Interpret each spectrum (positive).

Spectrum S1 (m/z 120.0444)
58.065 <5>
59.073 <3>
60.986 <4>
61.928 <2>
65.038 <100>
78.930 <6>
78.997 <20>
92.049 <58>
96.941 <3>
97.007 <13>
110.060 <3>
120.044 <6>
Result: [M+H-H2O]+ of C7H7NO2; best candidate, uncertain: 2-Aminobenzoic acid, Nc1ccccc1C(=O)O. Retention 193 s.
Peak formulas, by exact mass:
  65.038 = C5H5+
  92.049 = C6H6N+
  120.044 = C7H6NO+ precursor
Structure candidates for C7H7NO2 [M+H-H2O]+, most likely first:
  0.68 2-Aminobenzoic acid, Nc1ccccc1C(=O)O
  0.32 other

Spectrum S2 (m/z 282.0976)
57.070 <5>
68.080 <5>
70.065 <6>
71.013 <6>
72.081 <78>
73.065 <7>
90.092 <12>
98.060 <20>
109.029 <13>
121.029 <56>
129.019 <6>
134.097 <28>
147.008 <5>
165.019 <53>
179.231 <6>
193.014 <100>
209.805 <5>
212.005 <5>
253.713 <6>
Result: By mass alone: 109.029 C6H5O2+, 98.060 C5H8NO+, 73.065 C4H9O+, 72.081 C4H10N+, 71.013 C3H3O2+, 70.065 C4H8N+, 57.070 C4H9+. Formula: undetermined. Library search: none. Retention 173 s.

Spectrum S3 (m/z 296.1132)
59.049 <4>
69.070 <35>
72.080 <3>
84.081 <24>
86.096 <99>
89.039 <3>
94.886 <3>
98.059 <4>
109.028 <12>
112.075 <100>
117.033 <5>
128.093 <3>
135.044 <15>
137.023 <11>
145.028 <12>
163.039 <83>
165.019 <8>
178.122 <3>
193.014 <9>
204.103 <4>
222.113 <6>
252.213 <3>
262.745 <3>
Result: Likely formula C14H17NO6 ([M+H]+, ion C14H18NO6+). Retention 177 s.
Peak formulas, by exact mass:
  69.070 = C5H9+
  84.081 = C5H10N+
  86.096 = C5H12N+
  98.059 = C5H8NO+
  109.028 = C6H5O2+
  112.075 = C6H10NO+
  117.033 = C8H5O+
  135.044 = C8H7O2+
  137.023 = C7H5O3+
  145.028 = C9H5O2+
  163.039 = C9H7O3+
  193.014 = C9H5O5+
  222.113 = C12H16NO3+

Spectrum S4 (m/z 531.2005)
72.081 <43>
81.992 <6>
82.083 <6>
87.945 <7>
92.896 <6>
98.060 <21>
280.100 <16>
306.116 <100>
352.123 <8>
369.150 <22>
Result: By mass alone: 98.060 C5H8NO+, 72.081 C4H10N+. Formula: undetermined. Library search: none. Retention 198 s.

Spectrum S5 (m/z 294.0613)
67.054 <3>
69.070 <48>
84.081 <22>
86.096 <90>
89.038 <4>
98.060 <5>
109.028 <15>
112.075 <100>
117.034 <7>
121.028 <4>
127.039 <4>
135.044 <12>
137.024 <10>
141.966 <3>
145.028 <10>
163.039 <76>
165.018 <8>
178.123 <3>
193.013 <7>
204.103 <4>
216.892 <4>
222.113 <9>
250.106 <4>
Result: Formula candidates: C13H12NO7+ (89% of fragment height). Under C13H12NO7+: fragment formulas: 193.013 C9H5O5+, 165.018 C8H5O4+, 163.039 C9H7O3+, 145.028 C9H5O2+, 137.024 C7H5O3+, 135.044 C8H7O2+, 127.039 C6H7O3+, 121.028 C7H5O2+, 117.034 C8H5O+, 109.028 C6H5O2+, 98.060 C5H8NO+. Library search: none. Retention 177 s.

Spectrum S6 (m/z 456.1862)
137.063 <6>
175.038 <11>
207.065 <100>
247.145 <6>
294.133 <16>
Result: Tentative composition C21H30NO10+. Retention 197 s.
Peak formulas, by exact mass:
  175.038 = C10H7O3+
  207.065 = C11H11O4+
  294.133 = C15H20NO5+

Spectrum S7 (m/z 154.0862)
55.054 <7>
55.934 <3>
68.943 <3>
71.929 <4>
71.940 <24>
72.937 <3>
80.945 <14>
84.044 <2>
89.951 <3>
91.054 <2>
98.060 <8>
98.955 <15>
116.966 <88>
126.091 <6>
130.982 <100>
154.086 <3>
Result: Tentative composition C8H12NO2+. Some main peaks are unassigned, so the spectrum may be mixed. Retention 192 s.

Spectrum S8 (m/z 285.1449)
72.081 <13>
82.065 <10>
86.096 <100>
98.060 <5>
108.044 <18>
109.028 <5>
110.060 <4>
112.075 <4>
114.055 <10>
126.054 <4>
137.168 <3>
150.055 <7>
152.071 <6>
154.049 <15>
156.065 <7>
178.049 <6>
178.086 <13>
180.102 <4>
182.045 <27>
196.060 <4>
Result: By mass alone: 156.065 C7H10NO3+, 154.049 C7H8NO3+, 152.071 C8H10NO2+, 114.055 C5H8NO2+, 109.028 C6H5O2+, 108.044 C6H6NO+, 98.060 C5H8NO+, 86.096 C5H12N+, 82.065 C5H8N+, 72.081 C4H10N+. Formula candidates: C13H21N2O5+ (90% of fragment height). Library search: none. Retention 184 s.

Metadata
Sample origin: Piper
Mass spectrometer: Orbitrap ID-X
Preparation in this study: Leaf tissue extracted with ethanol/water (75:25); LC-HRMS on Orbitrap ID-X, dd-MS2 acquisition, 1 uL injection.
Run details: method: LC-HRMS Orbitrap ID-X, dd-MS2, 1 uL injection; extract: ethanol/water 75:25; material: leaf
Dataset: Piper Plants LC-HRMS Screening
